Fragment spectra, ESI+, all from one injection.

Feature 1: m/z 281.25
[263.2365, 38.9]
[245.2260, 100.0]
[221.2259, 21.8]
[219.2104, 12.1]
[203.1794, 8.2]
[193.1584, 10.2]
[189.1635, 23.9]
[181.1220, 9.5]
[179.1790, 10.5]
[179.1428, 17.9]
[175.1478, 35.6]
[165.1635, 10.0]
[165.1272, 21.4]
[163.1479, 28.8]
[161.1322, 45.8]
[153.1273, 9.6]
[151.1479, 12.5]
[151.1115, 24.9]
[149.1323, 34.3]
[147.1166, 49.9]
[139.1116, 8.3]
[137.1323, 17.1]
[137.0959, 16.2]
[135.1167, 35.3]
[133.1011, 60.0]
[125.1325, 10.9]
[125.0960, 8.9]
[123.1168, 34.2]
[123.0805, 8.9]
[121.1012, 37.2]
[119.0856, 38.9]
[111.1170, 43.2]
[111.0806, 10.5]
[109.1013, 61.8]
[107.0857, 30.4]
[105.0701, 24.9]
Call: Formula: undetermined. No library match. Retention time: 5.5 min.

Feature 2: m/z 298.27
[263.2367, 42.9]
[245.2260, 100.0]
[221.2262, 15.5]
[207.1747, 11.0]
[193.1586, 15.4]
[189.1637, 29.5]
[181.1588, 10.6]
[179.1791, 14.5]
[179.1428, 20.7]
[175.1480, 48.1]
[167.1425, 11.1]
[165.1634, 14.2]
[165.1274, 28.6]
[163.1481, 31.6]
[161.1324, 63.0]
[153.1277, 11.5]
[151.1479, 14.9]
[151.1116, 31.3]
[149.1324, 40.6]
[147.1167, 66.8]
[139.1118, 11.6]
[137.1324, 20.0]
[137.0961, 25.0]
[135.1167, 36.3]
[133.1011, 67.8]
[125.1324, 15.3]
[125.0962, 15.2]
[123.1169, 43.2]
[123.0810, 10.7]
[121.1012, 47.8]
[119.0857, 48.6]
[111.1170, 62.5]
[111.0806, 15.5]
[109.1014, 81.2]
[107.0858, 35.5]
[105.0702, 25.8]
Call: Formula: undetermined. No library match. Retention time: 5.6 min.

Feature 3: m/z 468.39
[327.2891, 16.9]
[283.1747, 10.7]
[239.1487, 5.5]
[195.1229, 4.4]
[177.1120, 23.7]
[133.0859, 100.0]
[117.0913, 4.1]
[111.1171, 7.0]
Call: Fragments with one fitting formula: 133.0859 C6H13O3+, 111.1171 C8H15+. Formula: undetermined. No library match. Retention time: 5.6 min.

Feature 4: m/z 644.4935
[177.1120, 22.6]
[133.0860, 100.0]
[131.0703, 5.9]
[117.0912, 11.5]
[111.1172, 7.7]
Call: Fragments with one fitting formula: 133.0860 C6H13O3+, 131.0703 C6H11O3+, 117.0912 C6H13O2+, 111.1172 C8H15+. Formula: undetermined. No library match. Retention time: 5.6 min.

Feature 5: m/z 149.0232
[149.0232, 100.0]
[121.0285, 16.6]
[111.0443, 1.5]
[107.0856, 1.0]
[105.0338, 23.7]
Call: Formula: undetermined. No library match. Retention time: 5.6 min.

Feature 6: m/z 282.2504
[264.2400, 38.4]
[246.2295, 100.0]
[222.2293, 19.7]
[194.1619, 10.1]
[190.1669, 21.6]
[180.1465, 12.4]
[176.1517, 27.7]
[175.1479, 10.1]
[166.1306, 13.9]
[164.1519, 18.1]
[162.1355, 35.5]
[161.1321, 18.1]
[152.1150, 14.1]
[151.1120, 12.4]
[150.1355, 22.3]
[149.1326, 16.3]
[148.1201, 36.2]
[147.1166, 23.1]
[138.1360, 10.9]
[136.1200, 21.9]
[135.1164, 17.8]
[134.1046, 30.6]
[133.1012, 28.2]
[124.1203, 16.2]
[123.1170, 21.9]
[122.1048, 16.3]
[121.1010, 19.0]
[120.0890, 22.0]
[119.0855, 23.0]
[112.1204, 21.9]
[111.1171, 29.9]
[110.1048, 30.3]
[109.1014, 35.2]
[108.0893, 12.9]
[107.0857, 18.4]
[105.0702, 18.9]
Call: The ion is C18H33O2+. What was isolated is the M+1 isotope of that ion. Retention time: 5.6 min.

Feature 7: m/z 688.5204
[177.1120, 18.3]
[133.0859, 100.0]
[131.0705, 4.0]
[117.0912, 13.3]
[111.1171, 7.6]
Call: Fragments with one fitting formula: 133.0859 C6H13O3+, 117.0912 C6H13O2+, 111.1171 C8H15+. Formula: undetermined. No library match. Retention time: 5.7 min.

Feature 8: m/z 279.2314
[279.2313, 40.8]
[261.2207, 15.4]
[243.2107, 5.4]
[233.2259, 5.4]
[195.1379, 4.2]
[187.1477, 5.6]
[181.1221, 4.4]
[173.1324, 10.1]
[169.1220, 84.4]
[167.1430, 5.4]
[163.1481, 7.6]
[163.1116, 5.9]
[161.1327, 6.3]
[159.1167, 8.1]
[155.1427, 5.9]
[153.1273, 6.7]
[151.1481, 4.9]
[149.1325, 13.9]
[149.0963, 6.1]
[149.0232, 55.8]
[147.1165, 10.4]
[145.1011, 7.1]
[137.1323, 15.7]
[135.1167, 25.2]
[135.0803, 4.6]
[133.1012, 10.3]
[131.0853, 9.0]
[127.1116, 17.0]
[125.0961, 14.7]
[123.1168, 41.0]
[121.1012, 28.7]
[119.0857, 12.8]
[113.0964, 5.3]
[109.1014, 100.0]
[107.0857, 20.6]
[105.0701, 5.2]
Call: Fragments with one fitting formula: 167.1430 C11H19O+, 163.1481 C12H19+, 163.1116 C11H15O+, 161.1327 C12H17+, 153.1273 C10H17O+, 149.1325 C11H17+, 149.0963 C10H13O+, 147.1165 C11H15+, 137.1323 C10H17+, 135.1167 C10H15+, 133.1012 C10H13+, 127.1116 C8H15O+, 125.0961 C8H13O+, 123.1168 C9H15+, 121.1012 C9H13+, 119.0857 C9H11+, 113.0964 C7H13O+, 109.1014 C8H13+, 107.0857 C8H11+, 105.0701 C8H9+. Formula: undetermined. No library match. Retention time: 5.7 min.

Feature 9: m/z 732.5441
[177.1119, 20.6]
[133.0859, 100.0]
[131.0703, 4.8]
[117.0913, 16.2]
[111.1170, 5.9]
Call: Fragments with one fitting formula: 133.0859 C6H13O3+, 117.0913 C6H13O2+, 111.1170 C8H15+. Formula: undetermined. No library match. Retention time: 5.7 min.

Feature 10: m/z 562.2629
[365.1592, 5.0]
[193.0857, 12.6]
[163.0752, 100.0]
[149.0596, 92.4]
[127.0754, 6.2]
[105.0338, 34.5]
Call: Fragments with one fitting formula: 127.0754 C7H11O2+. Formula: undetermined. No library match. Retention time: 5.7 min.

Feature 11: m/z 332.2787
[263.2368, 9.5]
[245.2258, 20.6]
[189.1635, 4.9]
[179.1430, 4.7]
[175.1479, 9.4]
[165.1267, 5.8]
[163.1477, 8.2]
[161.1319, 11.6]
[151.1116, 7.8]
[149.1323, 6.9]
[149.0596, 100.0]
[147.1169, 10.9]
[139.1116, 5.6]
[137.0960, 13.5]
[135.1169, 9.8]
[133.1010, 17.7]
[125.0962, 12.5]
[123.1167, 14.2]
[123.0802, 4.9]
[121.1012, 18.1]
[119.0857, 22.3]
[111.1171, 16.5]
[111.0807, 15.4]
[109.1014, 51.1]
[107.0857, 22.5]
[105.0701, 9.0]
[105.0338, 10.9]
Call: Fragments with one fitting formula: 125.0962 C8H13O+, 123.1167 C9H15+, 121.1012 C9H13+, 119.0857 C9H11+, 111.1171 C8H15+, 111.0807 C7H11O+, 109.1014 C8H13+, 107.0857 C8H11+, 105.0701 C8H9+. Formula: undetermined. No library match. Retention time: 5.7 min.

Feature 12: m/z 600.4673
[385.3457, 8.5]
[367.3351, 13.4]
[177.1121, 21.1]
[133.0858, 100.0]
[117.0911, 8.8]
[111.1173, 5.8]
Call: Fragments with one fitting formula: 133.0858 C6H13O3+, 117.0911 C6H13O2+, 111.1173 C8H15+. Formula: undetermined. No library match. Retention time: 5.8 min.

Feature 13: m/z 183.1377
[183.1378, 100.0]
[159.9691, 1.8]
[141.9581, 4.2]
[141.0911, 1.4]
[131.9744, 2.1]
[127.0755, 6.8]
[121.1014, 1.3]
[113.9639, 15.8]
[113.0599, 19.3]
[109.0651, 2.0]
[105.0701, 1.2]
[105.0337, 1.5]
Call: Fragments with one fitting formula: 141.0911 C8H13O2+, 127.0755 C7H11O2+, 121.1014 C9H13+, 113.0599 C6H9O2+, 109.0651 C7H9O+. Formula: undetermined. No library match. Retention time: 5.8 min.

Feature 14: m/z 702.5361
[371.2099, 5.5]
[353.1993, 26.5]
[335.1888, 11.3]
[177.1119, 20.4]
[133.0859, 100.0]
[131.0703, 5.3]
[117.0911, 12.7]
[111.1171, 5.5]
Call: Fragments with one fitting formula: 133.0859 C6H13O3+, 131.0703 C6H11O3+, 117.0911 C6H13O2+, 111.1171 C8H15+. Formula: undetermined. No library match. Retention time: 5.8 min.

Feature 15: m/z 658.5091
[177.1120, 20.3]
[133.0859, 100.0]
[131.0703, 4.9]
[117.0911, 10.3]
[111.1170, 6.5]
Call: Fragments with one fitting formula: 133.0859 C6H13O3+, 117.0911 C6H13O2+, 111.1170 C8H15+. Formula: undetermined. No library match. Retention time: 5.8 min.

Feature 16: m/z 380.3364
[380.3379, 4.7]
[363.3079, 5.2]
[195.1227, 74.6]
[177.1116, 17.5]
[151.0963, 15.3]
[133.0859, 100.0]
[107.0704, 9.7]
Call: Fragments with one fitting formula: 133.0859 C6H13O3+, 107.0704 C4H11O3+. Formula: undetermined. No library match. Retention time: 5.8 min.

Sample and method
Listed for the study as a whole: Homo sapiens, Felis catus
Instrument: qExactive
Run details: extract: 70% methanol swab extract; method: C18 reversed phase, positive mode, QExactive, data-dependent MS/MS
Project: Fermentation Festival Samples GNPS
MassIVE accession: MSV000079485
